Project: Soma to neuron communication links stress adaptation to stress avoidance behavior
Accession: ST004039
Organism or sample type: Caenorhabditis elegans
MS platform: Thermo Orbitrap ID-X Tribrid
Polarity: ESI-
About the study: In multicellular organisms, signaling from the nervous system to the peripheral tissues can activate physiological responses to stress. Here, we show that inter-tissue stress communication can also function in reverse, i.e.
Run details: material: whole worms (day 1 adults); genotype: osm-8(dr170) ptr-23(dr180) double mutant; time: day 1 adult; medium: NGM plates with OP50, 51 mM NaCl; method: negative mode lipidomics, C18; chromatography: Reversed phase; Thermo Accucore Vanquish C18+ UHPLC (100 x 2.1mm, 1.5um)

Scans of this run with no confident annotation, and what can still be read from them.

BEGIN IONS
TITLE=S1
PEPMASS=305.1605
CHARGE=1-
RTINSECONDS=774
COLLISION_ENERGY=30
59.0139 999 C2H3O2-
141.0165 316
113.0611 279 C6H9O2- (C8H16O5 lost)
247.2309 181
224.2449 174
140.9982 156
199.1208 152
195.9058 142
END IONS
Ion formula C14H25O7-; adduct and structure open. This scan alone may not settle the call. Estimated probability 0.95.

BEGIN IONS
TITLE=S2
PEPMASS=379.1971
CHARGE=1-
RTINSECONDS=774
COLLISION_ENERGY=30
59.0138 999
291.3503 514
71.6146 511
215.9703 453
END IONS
Best ion formula, uncertain: C17H31O9-. Much of the strong signal is not assigned to this ion.

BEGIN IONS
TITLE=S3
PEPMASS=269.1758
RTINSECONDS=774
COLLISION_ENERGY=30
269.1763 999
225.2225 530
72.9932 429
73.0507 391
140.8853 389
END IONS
Best ion formula, uncertain: C15H25O4-. This scan alone may not settle the call. The spectrum may be mixed.

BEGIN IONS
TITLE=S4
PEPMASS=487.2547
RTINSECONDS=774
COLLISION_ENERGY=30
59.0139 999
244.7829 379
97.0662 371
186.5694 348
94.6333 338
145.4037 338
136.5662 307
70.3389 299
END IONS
Best ion formula, uncertain: C24H39O10-. This scan alone may not settle the call. Much of the strong signal is not assigned to this ion. The spectrum may be mixed.

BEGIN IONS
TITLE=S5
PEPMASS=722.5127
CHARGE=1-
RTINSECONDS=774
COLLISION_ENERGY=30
275.2022 999 C18H27O2-
464.3130 126
242.2388 96
141.1188 90
514.2755 87
END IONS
Likely the lipid PE O-36:5 (C41H74NO7P, [M-H]-). Estimated probability 0.72.

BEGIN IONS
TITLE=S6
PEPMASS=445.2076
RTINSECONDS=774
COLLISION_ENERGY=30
59.0138 999 C2H3O2-
87.0091 252 C3H3O3-
139.0755 201 C8H11O2-
67.5199 191
END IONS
Best ion formula, uncertain: C21H33O10-. This scan alone may not settle the call. Estimated probability 0.86. The spectrum may be mixed.

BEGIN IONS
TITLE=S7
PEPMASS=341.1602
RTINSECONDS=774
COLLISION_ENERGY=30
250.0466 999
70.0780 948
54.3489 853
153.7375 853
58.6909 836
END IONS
Best ion formula, uncertain: C17H25O7-. This scan alone may not settle the call. Much of the strong signal is not assigned to this ion. The spectrum may be mixed.

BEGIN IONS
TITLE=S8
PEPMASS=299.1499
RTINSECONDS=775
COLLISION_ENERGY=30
59.0138 999 C2H3O2-
299.1512 840 C15H23O6- precursor
87.0090 619 C3H3O3-
217.0029 417
136.8310 275
159.8960 267
271.2820 246
113.1285 227
END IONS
Ion formula C15H23O6-; adduct and structure open. This scan alone may not settle the call. Estimated probability 0.96. The spectrum may be mixed.

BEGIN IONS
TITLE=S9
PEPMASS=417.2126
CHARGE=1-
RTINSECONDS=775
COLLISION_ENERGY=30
59.0138 999 C2H3O2-
57.0345 139 C3H5O-
54.7702 95
70.6541 89
110.2292 86
177.5766 83
END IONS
Best ion formula, uncertain: C20H33O9-. Estimated probability 0.62.

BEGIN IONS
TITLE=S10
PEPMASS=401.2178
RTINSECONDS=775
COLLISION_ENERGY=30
59.0138 999 C2H3O2-
73.0295 192 C3H5O2-
157.6917 176
195.3076 171
86.5144 165
333.4791 165
50.1903 163
END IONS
Best ion formula, uncertain: C20H33O8-. Estimated probability 0.62. The spectrum may be mixed.

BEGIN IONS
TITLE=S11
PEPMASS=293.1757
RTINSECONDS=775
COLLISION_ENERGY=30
193.1601 999 C13H21O- (C4H4O3 lost)
293.1758 585 C17H25O4- precursor
249.1871 421
199.7170 275
101.3828 260
END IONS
Ion formula C17H25O4-; adduct and structure open. This scan alone may not settle the call. Estimated probability 0.97.

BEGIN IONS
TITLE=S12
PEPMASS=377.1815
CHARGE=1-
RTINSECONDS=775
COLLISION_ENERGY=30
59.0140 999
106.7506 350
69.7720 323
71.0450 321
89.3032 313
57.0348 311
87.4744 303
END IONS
Ion formula C17H29O9-; adduct and structure open. Much of the strong signal is not assigned to this ion. The spectrum may be mixed.

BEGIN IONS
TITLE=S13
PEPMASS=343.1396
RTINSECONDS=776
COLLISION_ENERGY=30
59.0137 999 C2H3O2-
200.9907 242
139.0764 230 C8H11O2-
132.8850 216
126.0224 182
120.1016 180
133.8488 179
END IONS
Best ion formula, uncertain: C16H23O8-. Estimated probability 0.67. The spectrum may be mixed.

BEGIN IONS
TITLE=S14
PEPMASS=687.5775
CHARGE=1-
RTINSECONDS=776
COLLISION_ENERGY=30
627.5570 999 C38H75O6- (C2H4O2 lost)
85.0293 930 C4H5O2-
101.0243 678 C4H5O3-
131.0348 464 C5H7O4-
73.0293 316 C3H5O2-
113.0243 208 C5H5O3-
83.0136 201 C4H3O2-
628.5576 196
495.5166 146
89.0241 58 C3H5O3-
87.0088 51 C3H3O3-
158.9757 51
100.9338 48
97.0662 42 C6H9O-
627.4247 41
86.0013 39
565.5165 36
END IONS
Best ion formula, uncertain: C40H79O8-. This scan alone may not settle the call. Estimated probability 0.79.

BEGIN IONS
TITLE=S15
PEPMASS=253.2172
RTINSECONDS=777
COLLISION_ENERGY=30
253.2170 999 C16H29O2- precursor
209.1541 655 C13H21O2- (C3H8 lost)
164.1259 98
246.7500 98
229.7837 96
246.0541 92
END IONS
C16H29O2-; most likely C16H30O2 as [M-H]-. No structure assigned. Estimated probability 0.74. The spectrum may be mixed.
